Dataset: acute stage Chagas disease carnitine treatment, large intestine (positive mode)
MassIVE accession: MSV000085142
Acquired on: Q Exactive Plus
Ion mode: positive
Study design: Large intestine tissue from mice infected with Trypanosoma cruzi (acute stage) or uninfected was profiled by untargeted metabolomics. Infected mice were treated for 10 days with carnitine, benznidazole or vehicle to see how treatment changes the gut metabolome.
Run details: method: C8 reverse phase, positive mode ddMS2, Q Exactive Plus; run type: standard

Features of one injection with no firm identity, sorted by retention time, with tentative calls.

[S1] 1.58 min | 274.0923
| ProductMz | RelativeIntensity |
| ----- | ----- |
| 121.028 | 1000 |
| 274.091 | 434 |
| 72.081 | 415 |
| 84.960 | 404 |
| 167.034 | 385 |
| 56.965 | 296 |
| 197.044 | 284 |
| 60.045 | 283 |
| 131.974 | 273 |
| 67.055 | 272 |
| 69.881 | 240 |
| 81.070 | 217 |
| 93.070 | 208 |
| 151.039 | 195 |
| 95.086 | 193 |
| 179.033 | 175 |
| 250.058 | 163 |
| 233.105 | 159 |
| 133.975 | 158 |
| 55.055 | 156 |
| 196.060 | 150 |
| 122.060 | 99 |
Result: Tentatively 5-N-Acetyl-2-deoxy-2,3-didehydro-neuraminic acid, CC(=O)NC1C(O)C=C(C(=O)O)OC1C(O)C(O)CO or a related isomer (C11H17NO8, [M+H-H2O]+).
Candidates for C11H17NO8 [M+H-H2O]+, with the chance of each: 5-N-Acetyl-2-deoxy-2,3-didehydro-neuraminic acid, CC(=O)NC1C(O)C=C(C(=O)O)OC1C(O)C(O)CO, p=0.28; CC(=O)NC1C2CC(O)(OC1C(O)C(O)CO)C(=O)O2, p=0.06; none of these, p=0.66

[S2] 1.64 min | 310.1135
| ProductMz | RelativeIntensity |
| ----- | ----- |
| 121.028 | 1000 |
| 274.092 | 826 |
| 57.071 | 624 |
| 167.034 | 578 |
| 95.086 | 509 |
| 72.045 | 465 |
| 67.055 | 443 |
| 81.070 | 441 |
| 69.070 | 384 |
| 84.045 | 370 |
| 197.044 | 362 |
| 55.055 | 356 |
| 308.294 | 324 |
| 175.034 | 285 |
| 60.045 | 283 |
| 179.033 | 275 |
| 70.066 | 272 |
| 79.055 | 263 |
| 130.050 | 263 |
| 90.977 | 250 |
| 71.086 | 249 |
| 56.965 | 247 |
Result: Likely formula C11H19NO9 ([M+H]+, ion C11H20NO9+).
Candidates for C11H19NO9 [M+H]+, with the chance of each: N-acetylneuraminate, CC(=O)NC1C(O)CC(O)(C(=O)O)OC1C(O)C(O)CO, p=0.30; Aceneuramic acid, CC(=O)NC(C(O)CC(=O)C(=O)O)C(O)C(O)C(O)CO, p=0.11; CC(=O)NC(C(O)C(O)CO)C1OC(O)(C(=O)O)CC1O, p=0.09; CC(=O)NC1C(C(=O)O)OC(C(O)C(O)CO)C(O)C1O, p=0.04; CC(=O)NC1C(O)CC(O)(C(=O)O)OC(C(O)CO)C1O, p=0.03; none of these, p=0.43

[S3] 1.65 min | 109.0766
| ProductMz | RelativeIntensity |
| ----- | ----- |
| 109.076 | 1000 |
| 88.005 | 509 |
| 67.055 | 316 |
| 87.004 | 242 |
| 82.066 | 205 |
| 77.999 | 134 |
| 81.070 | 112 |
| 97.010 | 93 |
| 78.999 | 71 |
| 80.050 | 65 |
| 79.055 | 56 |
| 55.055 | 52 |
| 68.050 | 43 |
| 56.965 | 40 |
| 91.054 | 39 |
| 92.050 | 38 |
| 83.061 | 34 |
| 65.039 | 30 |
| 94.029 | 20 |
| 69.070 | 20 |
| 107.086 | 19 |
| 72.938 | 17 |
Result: Likely formula C6H8N2 ([M+H]+, ion C6H9N2+).

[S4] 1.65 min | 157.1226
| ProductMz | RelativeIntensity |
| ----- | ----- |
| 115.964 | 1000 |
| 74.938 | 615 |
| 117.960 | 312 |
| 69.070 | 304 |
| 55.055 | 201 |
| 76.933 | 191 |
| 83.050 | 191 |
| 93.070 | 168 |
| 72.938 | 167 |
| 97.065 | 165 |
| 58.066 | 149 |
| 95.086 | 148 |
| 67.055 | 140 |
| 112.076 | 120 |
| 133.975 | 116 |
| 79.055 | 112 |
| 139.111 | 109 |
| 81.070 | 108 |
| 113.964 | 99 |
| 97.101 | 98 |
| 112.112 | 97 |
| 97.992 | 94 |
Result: Ion formula C9H17O2+; adduct and structure open. Some main peaks are unassigned, so the spectrum may be mixed.

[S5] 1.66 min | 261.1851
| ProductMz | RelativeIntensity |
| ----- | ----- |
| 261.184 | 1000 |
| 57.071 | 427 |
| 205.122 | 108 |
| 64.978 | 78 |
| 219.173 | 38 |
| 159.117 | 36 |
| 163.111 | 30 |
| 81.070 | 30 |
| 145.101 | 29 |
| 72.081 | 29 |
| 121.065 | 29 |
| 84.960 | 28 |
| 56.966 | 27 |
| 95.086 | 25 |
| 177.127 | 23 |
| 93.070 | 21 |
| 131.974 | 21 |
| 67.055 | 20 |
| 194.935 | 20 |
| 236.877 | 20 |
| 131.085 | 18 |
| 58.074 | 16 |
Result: Likely formula C17H24O2 ([M+H]+, ion C17H25O2+).

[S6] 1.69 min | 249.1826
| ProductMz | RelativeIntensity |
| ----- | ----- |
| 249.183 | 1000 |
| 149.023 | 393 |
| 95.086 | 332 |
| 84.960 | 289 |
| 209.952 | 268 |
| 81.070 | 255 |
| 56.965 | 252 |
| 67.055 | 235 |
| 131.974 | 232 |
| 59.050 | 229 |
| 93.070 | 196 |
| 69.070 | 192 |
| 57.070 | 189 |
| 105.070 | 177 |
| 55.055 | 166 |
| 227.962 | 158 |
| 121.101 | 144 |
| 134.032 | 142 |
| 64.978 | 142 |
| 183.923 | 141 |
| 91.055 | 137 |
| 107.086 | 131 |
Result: Likely formula C14H26O2 ([M+Na]+, ion C14H26NaO2+). Class: Fatty Acyls. This ion alone may not settle the call.

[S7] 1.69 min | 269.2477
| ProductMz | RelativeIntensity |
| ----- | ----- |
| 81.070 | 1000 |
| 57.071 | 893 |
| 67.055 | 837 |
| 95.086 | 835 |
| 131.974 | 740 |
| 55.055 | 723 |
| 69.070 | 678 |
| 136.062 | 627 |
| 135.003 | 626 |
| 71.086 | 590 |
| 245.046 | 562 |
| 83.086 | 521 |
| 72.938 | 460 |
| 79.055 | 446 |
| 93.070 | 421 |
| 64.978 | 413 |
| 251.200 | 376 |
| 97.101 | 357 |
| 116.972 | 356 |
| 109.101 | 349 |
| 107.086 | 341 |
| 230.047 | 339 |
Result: Fragments with one fitting formula: 95.086 C7H11+, 83.086 C6H11+, 81.070 C6H9+, 71.086 C5H11+, 69.070 C5H9+, 67.055 C5H7+, 57.071 C4H9+, 55.055 C4H7+.

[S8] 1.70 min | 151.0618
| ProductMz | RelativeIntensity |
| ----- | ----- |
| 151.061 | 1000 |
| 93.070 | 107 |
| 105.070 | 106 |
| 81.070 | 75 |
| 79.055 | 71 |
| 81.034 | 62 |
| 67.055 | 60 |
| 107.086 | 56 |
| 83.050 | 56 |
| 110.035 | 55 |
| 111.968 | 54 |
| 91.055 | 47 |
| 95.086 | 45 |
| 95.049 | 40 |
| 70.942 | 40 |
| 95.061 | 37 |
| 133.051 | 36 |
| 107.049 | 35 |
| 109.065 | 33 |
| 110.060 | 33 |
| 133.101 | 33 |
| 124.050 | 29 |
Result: Tentative composition C6H7N4O+.
